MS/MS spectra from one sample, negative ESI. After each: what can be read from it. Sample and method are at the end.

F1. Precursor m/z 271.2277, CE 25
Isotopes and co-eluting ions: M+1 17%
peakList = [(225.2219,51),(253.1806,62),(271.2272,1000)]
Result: Ion formula probably C16H31O3-. A better scan would help confirm this. tR 11.0 min.

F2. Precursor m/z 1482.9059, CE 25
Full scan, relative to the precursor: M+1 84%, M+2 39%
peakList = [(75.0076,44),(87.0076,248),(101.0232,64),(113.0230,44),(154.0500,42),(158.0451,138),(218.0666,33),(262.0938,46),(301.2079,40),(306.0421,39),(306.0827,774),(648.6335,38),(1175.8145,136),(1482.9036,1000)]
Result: [M-H]- of C73H133N3O27; a weak lead is CCCCCCCCCCCCCC=CC(O)C(COC1OC(CO)C(OC2OC(CO)C(OC3OC(CO)C(O)C(O)C3NC(C)=O)C(OC3(C(=O)O)CC(O)C(NC(=O)CO)C(C(O)C(O)CO)O3)C2O)C(O)C1O)NC(=O)CCCCCCCCCCCCCCCCCCCCCCC or something close to it. Confidence 0.51. tR 11.4 min.
Ranked candidates for C73H133N3O27 [M-H]-: CCCCCCCCCCCCCC=CC(O)C(COC1OC(CO)C(OC2OC(CO)C(OC3OC(CO)C(O)C(O)C3NC(C)=O)C(OC3(C(=O)O)CC(O)C(NC(=O)CO)C(C(O)C(O)CO)O3)C2O)C(O)C1O)NC(=O)CCCCCCCCCCCCCCCCCCCCCCC: 18%; none of these: 82%
Peaks: m/z 154.0500 C7H8NO3-; m/z 158.0451 C6H8NO4-; m/z 218.0666 C8H12NO6-; m/z 262.0938 C10H16NO7-; m/z 306.0421 C5H12N3O12-; m/z 306.0827 C11H16NO9-; m/z 1175.8145 C62H115N2O18-; m/z 1482.9036 C73H132N3O27- precursor

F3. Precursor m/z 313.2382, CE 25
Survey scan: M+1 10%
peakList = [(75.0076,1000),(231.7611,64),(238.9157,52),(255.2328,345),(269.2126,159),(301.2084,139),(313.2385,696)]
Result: Ion C18H33O4-, likely [M-H]- of C18H34O4; structure open. tR 11.3 min.

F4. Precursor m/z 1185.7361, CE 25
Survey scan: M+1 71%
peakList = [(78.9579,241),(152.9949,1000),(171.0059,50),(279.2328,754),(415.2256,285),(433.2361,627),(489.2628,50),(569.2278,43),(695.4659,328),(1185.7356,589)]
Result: Ion C63H111O16P2-, likely [M-H]- of C63H112O16P2; structure open. Class: Glycerophospholipids. Confidence 0.74. tR 11.4 min.
Ranked candidates for C63H112O16P2 [M-H]-: CCCCCC=CCC=CCCCCCCCC(=O)OCC(O)COP(=O)(O)OCC(O)COP(=O)(O)OCC(COC(=O)CCCCCCCC=CCC=CCCCCC)OC(=O)CCCCCCCC=CCC=CCCCCC: 43%; 1,2,2'-trilinoleoyl-,1'-monolysocardiolipin, CCCCCC=CCC=CCCCCCCCC(=O)OCC(COP(=O)(O)OCC(O)COP(=O)(O)OCC(CO)OC(=O)CCCCCCCC=CCC=CCCCCC)OC(=O)CCCCCCCC=CCC=CCCCCC: 15%; none of these: 42%
Peaks: m/z 152.9949 C3H6O5P-; m/z 171.0059 C3H8O6P-; m/z 279.2328 C18H31O2-; m/z 415.2256 C21H36O6P-; m/z 433.2361 C21H38O7P-; m/z 489.2628 C24H42O8P-; m/z 695.4659 C39H68O8P-; m/z 1185.7356 C63H111O16P2- precursor

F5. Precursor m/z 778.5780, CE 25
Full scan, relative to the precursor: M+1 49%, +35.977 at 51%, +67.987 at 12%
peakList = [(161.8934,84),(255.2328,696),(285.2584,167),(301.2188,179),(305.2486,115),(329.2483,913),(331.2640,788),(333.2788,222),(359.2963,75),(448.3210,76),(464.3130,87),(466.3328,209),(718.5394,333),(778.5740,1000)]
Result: Ion C45H81NO7P-, likely [M-H]- of C45H82NO7P; structure open. Class: Glycerophospholipids. Confidence 0.89. tR 11.3 min.
Peaks: m/z 255.2328 C16H31O2-; m/z 285.2584 C21H33-; m/z 305.2486 C20H33O2-; m/z 329.2483 C22H33O2-; m/z 331.2640 C22H35O2-; m/z 333.2788 C22H37O2-; m/z 359.2963 C24H39O2-; m/z 464.3130 C23H47NO6P-; m/z 778.5740 C45H81NO7P- precursor

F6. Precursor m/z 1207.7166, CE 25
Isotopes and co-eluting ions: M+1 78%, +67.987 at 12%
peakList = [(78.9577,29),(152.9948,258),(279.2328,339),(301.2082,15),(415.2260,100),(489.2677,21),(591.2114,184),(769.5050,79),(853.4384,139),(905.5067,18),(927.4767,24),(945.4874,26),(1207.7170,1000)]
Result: Ion formula probably C63H110NaO16P2-. Another ion of the same compound would help confirm this. Confidence 0.73. tR 11.2 min.
Peaks: m/z 279.2328 C18H31O2-; m/z 769.5050 C44H76NaO5P2-; m/z 853.4384 C42H72NaO12P2-; m/z 905.5067 C47H80NaO11P2-; m/z 1207.7170 C63H110NaO16P2- precursor

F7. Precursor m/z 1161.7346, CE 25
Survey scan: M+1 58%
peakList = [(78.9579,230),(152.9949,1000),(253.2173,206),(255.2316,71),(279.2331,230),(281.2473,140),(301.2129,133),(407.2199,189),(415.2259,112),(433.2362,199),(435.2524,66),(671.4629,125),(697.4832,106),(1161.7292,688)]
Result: Ion formula probably C61H111O16P2-. Class: Glycerophospholipids. Confidence 0.59. tR 11.5 min.
Peaks: m/z 152.9949 C3H6O5P-; m/z 253.2173 C16H29O2-; m/z 279.2331 C18H31O2-; m/z 407.2199 C19H36O7P-; m/z 415.2259 C21H36O6P-; m/z 433.2362 C21H38O7P-; m/z 435.2524 C21H40O7P-; m/z 1161.7292 C61H111O16P2- precursor

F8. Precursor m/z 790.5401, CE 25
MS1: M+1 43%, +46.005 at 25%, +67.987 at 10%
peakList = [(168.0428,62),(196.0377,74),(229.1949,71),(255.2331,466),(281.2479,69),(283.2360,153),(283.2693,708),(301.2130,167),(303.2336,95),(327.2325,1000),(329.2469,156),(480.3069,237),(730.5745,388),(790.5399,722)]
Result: Ion C45H77NO8P-, likely [M-H]- of C45H78NO8P; structure open. tR 11.3 min.

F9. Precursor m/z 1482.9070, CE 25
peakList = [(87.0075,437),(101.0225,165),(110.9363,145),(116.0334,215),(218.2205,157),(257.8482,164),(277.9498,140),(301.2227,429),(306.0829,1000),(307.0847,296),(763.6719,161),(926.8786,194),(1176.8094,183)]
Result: Ion formula probably C73H132N3O27-. A better scan would help confirm this. tR 11.2 min.

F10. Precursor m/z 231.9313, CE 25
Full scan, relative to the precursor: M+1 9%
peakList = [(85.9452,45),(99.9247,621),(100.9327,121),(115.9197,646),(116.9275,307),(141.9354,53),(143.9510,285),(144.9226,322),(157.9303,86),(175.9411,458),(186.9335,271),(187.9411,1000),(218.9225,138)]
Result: Reads as inorganic or metal-containing ion. Confidence 0.80. tR 11.4 min.

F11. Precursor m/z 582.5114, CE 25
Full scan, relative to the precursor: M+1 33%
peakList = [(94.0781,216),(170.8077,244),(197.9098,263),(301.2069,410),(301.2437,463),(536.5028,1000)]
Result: Ion formula probably C35H68NO5-. A better scan would help confirm this. tR 11.0 min.

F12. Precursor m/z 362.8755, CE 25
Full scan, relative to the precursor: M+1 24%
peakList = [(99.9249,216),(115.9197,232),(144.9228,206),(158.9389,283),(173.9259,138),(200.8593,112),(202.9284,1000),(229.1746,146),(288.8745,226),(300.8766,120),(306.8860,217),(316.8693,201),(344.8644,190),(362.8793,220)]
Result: Reads as inorganic or metal-containing ion. Confidence 0.80. tR 11.0 min.

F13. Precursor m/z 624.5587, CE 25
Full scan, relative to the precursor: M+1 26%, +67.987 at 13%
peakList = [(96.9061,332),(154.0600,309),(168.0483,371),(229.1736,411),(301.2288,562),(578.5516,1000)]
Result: Composition C38H74NO5-; not identified further. A better scan would help confirm this. tR 11.5 min.

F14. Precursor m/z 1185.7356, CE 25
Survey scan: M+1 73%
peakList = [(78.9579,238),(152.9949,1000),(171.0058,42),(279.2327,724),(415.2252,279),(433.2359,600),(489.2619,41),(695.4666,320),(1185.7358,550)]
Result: Ion C63H111O16P2-, likely [M-H]- of C63H112O16P2; structure open. Class: Glycerophospholipids. Confidence 0.74. tR 11.5 min.
Ranked candidates for C63H112O16P2 [M-H]-: CCCCCC=CCC=CCCCCCCCC(=O)OCC(O)COP(=O)(O)OCC(O)COP(=O)(O)OCC(COC(=O)CCCCCCCC=CCC=CCCCCC)OC(=O)CCCCCCCC=CCC=CCCCCC: 43%; 1,2,2'-trilinoleoyl-,1'-monolysocardiolipin, CCCCCC=CCC=CCCCCCCCC(=O)OCC(COP(=O)(O)OCC(O)COP(=O)(O)OCC(CO)OC(=O)CCCCCCCC=CCC=CCCCCC)OC(=O)CCCCCCCC=CCC=CCCCCC: 15%; none of these: 42%
Peaks: m/z 152.9949 C3H6O5P-; m/z 171.0058 C3H8O6P-; m/z 279.2327 C18H31O2-; m/z 415.2252 C21H36O6P-; m/z 433.2359 C21H38O7P-; m/z 489.2619 C24H42O8P-; m/z 695.4666 C39H68O8P-; m/z 1185.7358 C63H111O16P2- precursor

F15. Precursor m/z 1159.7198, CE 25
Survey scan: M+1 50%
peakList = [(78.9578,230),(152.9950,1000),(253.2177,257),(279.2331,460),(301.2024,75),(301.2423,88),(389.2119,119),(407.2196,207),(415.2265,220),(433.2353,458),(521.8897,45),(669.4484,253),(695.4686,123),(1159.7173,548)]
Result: Ion C61H109O16P2-, likely [M-H]- of C61H110O16P2; structure open. Class: Glycerophospholipids. Confidence 0.78. tR 11.2 min.
Ranked candidates for C61H110O16P2 [M-H]-: CCCCCC=CCC=CCCCCCCCC(=O)OCC(COP(=O)(O)OCC(O)COP(=O)(O)OCC(O)COC(=O)CCCCCCCC=CCCCCCC)OC(=O)CCCCCCCC=CCC=CCCCCC: 9%; CCCCCC=CCC=CCCCCCCCC(=O)OCC(O)COP(=O)(O)OCC(O)COP(=O)(O)OCC(COC(=O)CCCCCCCC=CCCCCCC)OC(=O)CCCCCCCC=CCC=CCCCCC: 6%; CCCCCC=CCC=CCCCCCCCC(=O)OCC(O)COP(=O)(O)OCC(O)COP(=O)(O)OCC(COC(=O)CCCCCCCC=CCC=CCCCCC)OC(=O)CCCCCCCC=CCCCCCC: 4%; none of these: 81%
Peaks: m/z 152.9950 C3H6O5P-; m/z 253.2177 C16H29O2-; m/z 279.2331 C18H31O2-; m/z 301.2024 C16H29O5-; m/z 389.2119 C26H29O3-; m/z 407.2196 C19H36O7P-; m/z 415.2265 C28H31O3-; m/z 433.2353 C21H38O7P-; m/z 669.4484 C37H66O8P-; m/z 1159.7173 C61H109O16P2- precursor

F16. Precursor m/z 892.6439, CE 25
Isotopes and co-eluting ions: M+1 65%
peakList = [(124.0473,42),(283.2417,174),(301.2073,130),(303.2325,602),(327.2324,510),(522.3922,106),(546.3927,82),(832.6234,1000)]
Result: Likely the lipid PC O-42:6 (C50H90NO7P, [M+HCOO]-). Confidence 0.74. tR 11.4 min.
Peaks: m/z 303.2325 C20H31O2-; m/z 327.2324 C22H31O2-; m/z 522.3922 C27H57NO6P-; m/z 546.3927 C29H57NO6P-; m/z 832.6234 C49H87NO7P-

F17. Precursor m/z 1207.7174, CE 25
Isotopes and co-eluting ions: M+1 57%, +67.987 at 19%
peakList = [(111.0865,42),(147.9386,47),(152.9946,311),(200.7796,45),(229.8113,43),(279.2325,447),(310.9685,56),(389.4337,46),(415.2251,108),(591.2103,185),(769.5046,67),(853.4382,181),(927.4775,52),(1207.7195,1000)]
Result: Ion formula probably C63H110NaO16P2-. Another ion of the same compound would help confirm this. Confidence 0.73. tR 11.3 min.
Peaks: m/z 279.2325 C18H31O2-; m/z 769.5046 C44H76NaO5P2-; m/z 853.4382 C42H72NaO12P2-; m/z 1207.7195 C63H110NaO16P2- precursor

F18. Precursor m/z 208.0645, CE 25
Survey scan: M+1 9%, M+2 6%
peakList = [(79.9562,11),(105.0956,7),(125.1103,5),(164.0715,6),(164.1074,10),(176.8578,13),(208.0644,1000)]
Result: Ion formula probably C7H14NO4S-. A better scan would help confirm this. tR 11.3 min.

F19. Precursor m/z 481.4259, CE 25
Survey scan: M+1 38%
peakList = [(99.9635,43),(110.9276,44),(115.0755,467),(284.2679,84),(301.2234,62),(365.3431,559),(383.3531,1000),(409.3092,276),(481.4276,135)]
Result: Ion formula probably C30H57O4-. Confidence 0.71. tR 11.3 min.
Peaks: m/z 115.0755 C6H11O2-; m/z 365.3431 C24H45O2-; m/z 383.3531 C24H47O3-; m/z 481.4276 C30H57O4- precursor

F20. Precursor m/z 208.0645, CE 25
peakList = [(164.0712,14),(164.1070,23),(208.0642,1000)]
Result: Ion formula probably C7H14NO4S-. A better scan would help confirm this. tR 11.4 min.

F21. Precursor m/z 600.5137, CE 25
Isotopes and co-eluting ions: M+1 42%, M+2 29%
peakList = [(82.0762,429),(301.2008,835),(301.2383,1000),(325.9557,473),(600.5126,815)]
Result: Composition C36H71ClNO3-; not identified further. Another ion of the same compound would help confirm this. tR 11.0 min.

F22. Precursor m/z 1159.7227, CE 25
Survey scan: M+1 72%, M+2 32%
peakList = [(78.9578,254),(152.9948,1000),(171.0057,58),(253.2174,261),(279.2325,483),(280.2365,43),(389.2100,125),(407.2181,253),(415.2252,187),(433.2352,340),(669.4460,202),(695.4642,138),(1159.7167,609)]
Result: Ion C61H109O16P2-, likely [M-H]- of C61H110O16P2; structure open. Class: Glycerophospholipids. Confidence 0.78. tR 11.1 min.
Ranked candidates for C61H110O16P2 [M-H]-: CCCCCC=CCC=CCCCCCCCC(=O)OCC(COP(=O)(O)OCC(O)COP(=O)(O)OCC(O)COC(=O)CCCCCCCC=CCCCCCC)OC(=O)CCCCCCCC=CCC=CCCCCC: 9%; CCCCCC=CCC=CCCCCCCCC(=O)OCC(O)COP(=O)(O)OCC(O)COP(=O)(O)OCC(COC(=O)CCCCCCCC=CCCCCCC)OC(=O)CCCCCCCC=CCC=CCCCCC: 6%; CCCCCC=CCC=CCCCCCCCC(=O)OCC(O)COP(=O)(O)OCC(O)COP(=O)(O)OCC(COC(=O)CCCCCCCC=CCC=CCCCCC)OC(=O)CCCCCCCC=CCCCCCC: 4%; none of these: 81%
Peaks: m/z 152.9948 C3H6O5P-; m/z 171.0057 C3H8O6P-; m/z 253.2174 C16H29O2-; m/z 279.2325 C18H31O2-; m/z 389.2100 C19H34O6P-; m/z 415.2252 C21H36O6P-; m/z 433.2352 C21H38O7P-; m/z 1159.7167 C61H109O16P2- precursor

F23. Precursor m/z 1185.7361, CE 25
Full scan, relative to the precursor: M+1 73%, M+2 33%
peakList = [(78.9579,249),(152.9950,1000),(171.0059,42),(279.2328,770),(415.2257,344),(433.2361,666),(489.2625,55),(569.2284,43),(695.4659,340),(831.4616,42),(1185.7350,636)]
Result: Ion C63H111O16P2-, likely [M-H]- of C63H112O16P2; structure open. Class: Glycerophospholipids. Confidence 0.74. tR 11.1 min.
Ranked candidates for C63H112O16P2 [M-H]-: CCCCCC=CCC=CCCCCCCCC(=O)OCC(O)COP(=O)(O)OCC(O)COP(=O)(O)OCC(COC(=O)CCCCCCCC=CCC=CCCCCC)OC(=O)CCCCCCCC=CCC=CCCCCC: 43%; 1,2,2'-trilinoleoyl-,1'-monolysocardiolipin, CCCCCC=CCC=CCCCCCCCC(=O)OCC(COP(=O)(O)OCC(O)COP(=O)(O)OCC(CO)OC(=O)CCCCCCCC=CCC=CCCCCC)OC(=O)CCCCCCCC=CCC=CCCCCC: 15%; none of these: 42%
Peaks: m/z 152.9950 C3H6O5P-; m/z 171.0059 C3H8O6P-; m/z 279.2328 C18H31O2-; m/z 415.2257 C21H36O6P-; m/z 433.2361 C21H38O7P-; m/z 489.2625 C24H42O8P-; m/z 695.4659 C39H68O8P-; m/z 1185.7350 C63H111O16P2- precursor

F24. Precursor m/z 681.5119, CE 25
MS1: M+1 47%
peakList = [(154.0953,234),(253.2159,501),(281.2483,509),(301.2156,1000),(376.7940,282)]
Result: Formula candidates: C44H65N4O2-, score 0.18. tR 10.9 min.

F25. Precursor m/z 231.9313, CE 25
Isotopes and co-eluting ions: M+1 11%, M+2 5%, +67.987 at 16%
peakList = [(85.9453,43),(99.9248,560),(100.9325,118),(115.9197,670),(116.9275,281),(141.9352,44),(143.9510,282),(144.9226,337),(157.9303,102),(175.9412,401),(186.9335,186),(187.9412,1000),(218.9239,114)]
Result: Reads as inorganic or metal-containing ion. Confidence 0.80. tR 11.1 min.

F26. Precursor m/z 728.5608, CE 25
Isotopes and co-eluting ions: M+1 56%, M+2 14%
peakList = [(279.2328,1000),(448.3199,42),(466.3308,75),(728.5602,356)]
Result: A weak lead: PE O-36:2, C41H80NO7P, [M-H]-. Confidence 0.50. tR 11.2 min.
Peaks: m/z 279.2328 C18H31O2-; m/z 448.3199 C23H47NO5P-; m/z 466.3308 C23H49NO6P-; m/z 728.5602 C41H79NO7P- precursor

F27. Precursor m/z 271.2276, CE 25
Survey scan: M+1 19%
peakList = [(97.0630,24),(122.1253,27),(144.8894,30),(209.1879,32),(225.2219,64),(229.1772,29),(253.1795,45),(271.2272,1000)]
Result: Composition C16H31O3-; not identified further. A better scan would help confirm this. tR 11.4 min.

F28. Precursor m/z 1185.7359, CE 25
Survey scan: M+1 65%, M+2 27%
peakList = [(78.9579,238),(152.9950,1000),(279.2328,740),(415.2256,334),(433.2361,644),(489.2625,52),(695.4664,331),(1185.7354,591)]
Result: Ion C63H111O16P2-, likely [M-H]- of C63H112O16P2; structure open. Class: Glycerophospholipids. Confidence 0.74. tR 11.2 min.
Ranked candidates for C63H112O16P2 [M-H]-: CCCCCC=CCC=CCCCCCCCC(=O)OCC(O)COP(=O)(O)OCC(O)COP(=O)(O)OCC(COC(=O)CCCCCCCC=CCC=CCCCCC)OC(=O)CCCCCCCC=CCC=CCCCCC: 43%; 1,2,2'-trilinoleoyl-,1'-monolysocardiolipin, CCCCCC=CCC=CCCCCCCCC(=O)OCC(COP(=O)(O)OCC(O)COP(=O)(O)OCC(CO)OC(=O)CCCCCCCC=CCC=CCCCCC)OC(=O)CCCCCCCC=CCC=CCCCCC: 15%; none of these: 42%
Peaks: m/z 152.9950 C3H6O5P-; m/z 279.2328 C18H31O2-; m/z 415.2256 C21H36O6P-; m/z 433.2361 C21H38O7P-; m/z 489.2625 C24H42O8P-; m/z 695.4664 C39H68O8P-; m/z 1185.7354 C63H111O16P2- precursor

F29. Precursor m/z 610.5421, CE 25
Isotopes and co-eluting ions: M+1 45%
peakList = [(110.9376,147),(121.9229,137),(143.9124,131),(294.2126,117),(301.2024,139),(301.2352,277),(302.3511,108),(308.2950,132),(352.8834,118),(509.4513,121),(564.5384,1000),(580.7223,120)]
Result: Ion formula probably C37H72NO5-. tR 11.4 min.

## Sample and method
Organism or sample type: Mus musculus
Acquired on: Thermo Q Exactive Plus Orbitrap
This injection: time: 3 h NAC; material: liver; treatment: 24 h fasting then N-acetylcysteine; method: negative mode, reversed phase C18; genotype: wild type; chromatography: Reversed phase; ACQUITY UPLC CSH C18 (100 x 2.1mm,1.7um)
Data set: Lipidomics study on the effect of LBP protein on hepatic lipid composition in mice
